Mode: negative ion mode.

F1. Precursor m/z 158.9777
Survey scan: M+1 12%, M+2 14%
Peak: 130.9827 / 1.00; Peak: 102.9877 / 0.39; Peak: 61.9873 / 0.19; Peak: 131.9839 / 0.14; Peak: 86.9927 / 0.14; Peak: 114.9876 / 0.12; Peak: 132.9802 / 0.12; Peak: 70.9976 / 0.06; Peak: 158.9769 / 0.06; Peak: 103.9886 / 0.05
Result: Mass differences fit CO to 130.9827, CO2 to 114.9876. RT 300 s. Energy setting: 40.

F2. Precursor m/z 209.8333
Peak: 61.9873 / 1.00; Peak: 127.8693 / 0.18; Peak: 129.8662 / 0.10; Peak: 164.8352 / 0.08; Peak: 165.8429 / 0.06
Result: Likely inorganic or metal-containing ion. The spectrum may be mixed. RT 300 s. Energy setting: 40.

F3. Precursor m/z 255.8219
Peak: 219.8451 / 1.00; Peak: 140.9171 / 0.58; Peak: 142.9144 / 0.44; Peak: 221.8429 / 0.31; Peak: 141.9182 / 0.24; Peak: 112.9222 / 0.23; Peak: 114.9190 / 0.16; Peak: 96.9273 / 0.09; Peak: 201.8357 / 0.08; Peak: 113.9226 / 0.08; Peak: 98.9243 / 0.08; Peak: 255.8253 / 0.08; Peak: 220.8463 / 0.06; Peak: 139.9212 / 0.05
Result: Likely inorganic or metal-containing ion. RT 300 s. Energy setting: 40.

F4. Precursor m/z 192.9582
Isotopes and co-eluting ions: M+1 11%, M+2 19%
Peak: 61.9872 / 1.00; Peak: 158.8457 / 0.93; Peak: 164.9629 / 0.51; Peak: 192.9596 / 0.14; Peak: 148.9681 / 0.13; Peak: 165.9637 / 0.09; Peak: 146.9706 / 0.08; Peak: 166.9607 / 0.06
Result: Likely inorganic or metal-containing ion. RT 300 s. Energy setting: 40.

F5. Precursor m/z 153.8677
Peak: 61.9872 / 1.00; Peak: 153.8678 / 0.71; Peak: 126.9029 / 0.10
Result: Likely inorganic or metal-containing ion. RT 301 s. Energy setting: 40.

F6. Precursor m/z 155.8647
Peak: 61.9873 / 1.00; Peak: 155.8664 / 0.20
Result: Likely inorganic or metal-containing ion. The spectrum may be mixed. RT 301 s. Energy setting: 40.

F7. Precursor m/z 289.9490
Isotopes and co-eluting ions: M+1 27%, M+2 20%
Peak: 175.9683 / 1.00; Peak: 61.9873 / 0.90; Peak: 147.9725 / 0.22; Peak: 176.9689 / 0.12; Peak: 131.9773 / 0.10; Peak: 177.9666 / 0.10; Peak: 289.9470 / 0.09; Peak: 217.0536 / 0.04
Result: Likely inorganic or metal-containing ion. RT 301 s. Energy setting: 40.

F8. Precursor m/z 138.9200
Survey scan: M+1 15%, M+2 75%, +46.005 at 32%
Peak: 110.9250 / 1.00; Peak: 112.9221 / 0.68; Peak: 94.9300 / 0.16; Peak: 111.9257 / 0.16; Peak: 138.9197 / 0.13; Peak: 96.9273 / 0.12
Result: Likely inorganic or metal-containing ion. RT 301 s. Energy setting: 40.

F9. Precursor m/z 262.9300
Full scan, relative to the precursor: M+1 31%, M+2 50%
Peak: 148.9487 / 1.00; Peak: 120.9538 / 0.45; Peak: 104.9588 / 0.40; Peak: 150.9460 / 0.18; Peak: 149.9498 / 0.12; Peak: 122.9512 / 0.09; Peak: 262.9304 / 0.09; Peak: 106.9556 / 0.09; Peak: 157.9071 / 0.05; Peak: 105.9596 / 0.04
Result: Likely inorganic or metal-containing ion. RT 301 s. Energy setting: 40.

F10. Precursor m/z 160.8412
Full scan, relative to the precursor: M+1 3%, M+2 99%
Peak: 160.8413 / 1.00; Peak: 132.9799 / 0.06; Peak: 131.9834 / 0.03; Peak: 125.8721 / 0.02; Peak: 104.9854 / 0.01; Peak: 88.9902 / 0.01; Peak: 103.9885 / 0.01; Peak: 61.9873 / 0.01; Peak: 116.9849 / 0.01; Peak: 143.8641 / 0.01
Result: Likely inorganic or metal-containing ion. RT 301 s. Energy setting: 40.

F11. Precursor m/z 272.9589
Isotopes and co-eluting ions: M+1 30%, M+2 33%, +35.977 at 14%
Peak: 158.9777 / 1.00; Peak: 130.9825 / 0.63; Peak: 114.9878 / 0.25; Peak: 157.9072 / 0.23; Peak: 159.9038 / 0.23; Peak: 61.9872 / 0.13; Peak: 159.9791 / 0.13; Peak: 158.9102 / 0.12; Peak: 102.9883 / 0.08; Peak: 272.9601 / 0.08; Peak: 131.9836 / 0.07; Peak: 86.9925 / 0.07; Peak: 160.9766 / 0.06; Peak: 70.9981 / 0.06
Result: Likely inorganic or metal-containing ion. RT 301 s. Energy setting: 40.

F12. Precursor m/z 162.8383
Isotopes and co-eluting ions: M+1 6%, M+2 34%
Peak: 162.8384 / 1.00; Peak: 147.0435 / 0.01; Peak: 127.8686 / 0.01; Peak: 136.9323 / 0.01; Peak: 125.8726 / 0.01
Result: Likely inorganic or metal-containing ion. RT 301 s. Energy setting: 40.

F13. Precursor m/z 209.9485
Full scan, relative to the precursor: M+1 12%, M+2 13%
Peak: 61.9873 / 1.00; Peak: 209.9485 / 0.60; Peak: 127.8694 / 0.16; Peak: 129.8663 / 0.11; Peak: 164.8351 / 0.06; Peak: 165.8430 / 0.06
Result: Likely inorganic or metal-containing ion. RT 301 s. Energy setting: 40.

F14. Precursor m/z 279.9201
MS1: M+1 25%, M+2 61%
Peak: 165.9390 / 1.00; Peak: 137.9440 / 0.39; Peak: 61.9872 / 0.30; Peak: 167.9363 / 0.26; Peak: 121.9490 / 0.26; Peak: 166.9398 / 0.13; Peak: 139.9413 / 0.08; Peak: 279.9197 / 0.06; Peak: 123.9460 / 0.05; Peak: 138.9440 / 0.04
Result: Likely inorganic or metal-containing ion. RT 301 s. Energy setting: 40.

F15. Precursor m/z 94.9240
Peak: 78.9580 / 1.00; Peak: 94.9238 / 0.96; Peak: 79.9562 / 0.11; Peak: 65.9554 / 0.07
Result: Likely inorganic or metal-containing ion. This scan alone may not settle the call. RT 302 s. Energy setting: 40.

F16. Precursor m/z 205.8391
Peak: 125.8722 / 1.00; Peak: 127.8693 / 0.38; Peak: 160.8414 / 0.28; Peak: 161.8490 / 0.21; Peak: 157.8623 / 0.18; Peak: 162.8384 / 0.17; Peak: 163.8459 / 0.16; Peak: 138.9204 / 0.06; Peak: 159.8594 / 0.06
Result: Likely inorganic or metal-containing ion. RT 302 s. Energy setting: 40.

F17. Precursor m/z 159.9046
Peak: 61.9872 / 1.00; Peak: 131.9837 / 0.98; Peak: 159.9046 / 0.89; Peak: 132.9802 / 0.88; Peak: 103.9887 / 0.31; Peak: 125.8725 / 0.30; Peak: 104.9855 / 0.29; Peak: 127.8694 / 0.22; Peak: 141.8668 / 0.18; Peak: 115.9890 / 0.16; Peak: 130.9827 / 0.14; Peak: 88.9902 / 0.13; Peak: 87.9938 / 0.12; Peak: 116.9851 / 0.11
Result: Likely inorganic or metal-containing ion. The spectrum may be mixed. RT 302 s. Energy setting: 40.

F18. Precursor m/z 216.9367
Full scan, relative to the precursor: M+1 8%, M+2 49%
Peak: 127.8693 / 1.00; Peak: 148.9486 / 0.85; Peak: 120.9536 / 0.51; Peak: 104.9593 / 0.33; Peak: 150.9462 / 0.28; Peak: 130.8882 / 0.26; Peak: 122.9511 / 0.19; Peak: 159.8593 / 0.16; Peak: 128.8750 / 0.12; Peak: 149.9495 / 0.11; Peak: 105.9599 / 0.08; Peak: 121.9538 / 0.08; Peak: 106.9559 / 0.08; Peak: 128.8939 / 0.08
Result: Likely inorganic or metal-containing ion. RT 302 s. Energy setting: 40.

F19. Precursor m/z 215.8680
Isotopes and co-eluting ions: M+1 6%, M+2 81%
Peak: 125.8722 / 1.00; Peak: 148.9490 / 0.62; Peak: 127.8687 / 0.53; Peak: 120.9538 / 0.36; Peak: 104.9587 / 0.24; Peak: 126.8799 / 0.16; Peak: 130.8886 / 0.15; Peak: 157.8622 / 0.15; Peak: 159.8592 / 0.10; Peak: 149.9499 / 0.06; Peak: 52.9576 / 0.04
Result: Likely inorganic or metal-containing ion. RT 302 s. Energy setting: 40.

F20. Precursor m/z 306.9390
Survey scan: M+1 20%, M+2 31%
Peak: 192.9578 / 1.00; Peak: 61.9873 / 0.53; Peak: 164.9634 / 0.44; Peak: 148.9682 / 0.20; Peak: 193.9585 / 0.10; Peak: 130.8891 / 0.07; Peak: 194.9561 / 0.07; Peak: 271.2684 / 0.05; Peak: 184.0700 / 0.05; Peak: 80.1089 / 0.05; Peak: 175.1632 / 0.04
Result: Likely inorganic or metal-containing ion. RT 302 s. Energy setting: 40.

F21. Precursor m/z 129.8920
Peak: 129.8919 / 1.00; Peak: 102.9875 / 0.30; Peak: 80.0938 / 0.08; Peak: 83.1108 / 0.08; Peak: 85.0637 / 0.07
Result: Likely inorganic or metal-containing ion. This scan alone may not settle the call. The spectrum may be mixed. RT 302 s. Energy setting: 40.

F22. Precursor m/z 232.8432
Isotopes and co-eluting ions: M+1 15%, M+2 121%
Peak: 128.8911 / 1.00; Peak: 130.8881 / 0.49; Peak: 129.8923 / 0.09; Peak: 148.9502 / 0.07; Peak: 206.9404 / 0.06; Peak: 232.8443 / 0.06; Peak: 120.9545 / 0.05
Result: Likely inorganic or metal-containing ion. RT 302 s. Energy setting: 40.

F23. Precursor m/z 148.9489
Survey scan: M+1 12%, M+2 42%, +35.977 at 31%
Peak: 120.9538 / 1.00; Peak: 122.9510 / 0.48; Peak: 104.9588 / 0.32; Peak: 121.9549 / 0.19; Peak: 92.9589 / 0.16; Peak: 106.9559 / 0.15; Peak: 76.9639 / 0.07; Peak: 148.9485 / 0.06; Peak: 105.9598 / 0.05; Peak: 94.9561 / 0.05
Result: Likely inorganic or metal-containing ion. RT 302 s. Energy setting: 40.

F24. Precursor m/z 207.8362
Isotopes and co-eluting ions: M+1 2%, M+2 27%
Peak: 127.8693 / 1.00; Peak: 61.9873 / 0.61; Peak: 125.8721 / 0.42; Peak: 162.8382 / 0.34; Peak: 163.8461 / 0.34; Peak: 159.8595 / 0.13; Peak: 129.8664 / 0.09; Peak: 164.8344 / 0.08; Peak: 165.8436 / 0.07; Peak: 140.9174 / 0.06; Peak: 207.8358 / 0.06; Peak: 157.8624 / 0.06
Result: Likely inorganic or metal-containing ion. RT 302 s. Energy setting: 40.

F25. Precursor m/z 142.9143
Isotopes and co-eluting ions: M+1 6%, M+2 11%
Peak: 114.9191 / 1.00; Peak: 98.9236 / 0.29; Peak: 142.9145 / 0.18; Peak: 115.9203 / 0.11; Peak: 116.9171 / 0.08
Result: Likely inorganic or metal-containing ion. RT 302 s. Energy setting: 40.

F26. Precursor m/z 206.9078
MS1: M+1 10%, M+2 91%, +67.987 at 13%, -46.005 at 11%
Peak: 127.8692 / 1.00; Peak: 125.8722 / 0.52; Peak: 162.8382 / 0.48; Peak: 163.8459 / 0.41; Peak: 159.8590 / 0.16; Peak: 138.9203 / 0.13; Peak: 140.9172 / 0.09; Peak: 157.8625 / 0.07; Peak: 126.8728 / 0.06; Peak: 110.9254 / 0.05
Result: Likely inorganic or metal-containing ion. RT 303 s. Energy setting: 40.

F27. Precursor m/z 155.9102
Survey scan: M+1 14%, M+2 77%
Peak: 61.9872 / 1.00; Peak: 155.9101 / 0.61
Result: Likely inorganic or metal-containing ion. RT 303 s. Energy setting: 40.

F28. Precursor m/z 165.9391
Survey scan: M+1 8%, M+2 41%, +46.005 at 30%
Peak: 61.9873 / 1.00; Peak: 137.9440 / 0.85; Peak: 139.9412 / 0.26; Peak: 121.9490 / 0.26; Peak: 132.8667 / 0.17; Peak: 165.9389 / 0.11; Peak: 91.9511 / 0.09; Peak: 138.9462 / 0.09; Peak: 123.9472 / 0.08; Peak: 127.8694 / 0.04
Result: Likely inorganic or metal-containing ion. RT 303 s. Energy setting: 40.

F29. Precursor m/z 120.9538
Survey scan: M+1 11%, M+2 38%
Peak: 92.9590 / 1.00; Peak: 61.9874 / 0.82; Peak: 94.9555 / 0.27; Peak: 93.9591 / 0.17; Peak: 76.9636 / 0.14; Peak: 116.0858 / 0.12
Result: Likely inorganic or metal-containing ion. RT 303 s. Energy setting: 40.

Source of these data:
Organism or sample type: Homo sapiens
Acquired on: Thermo Q Exactive HF-X Orbitrap
Preparation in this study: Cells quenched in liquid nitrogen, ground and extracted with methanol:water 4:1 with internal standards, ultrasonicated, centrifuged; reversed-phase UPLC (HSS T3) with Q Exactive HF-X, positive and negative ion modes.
Material: gastric cancer cells
Genotype: non-targeting control shRNA
Method: negative ion mode
Strain: SNU-668 Erastin-resistant
Sample metadata: sample source: NC5
Study: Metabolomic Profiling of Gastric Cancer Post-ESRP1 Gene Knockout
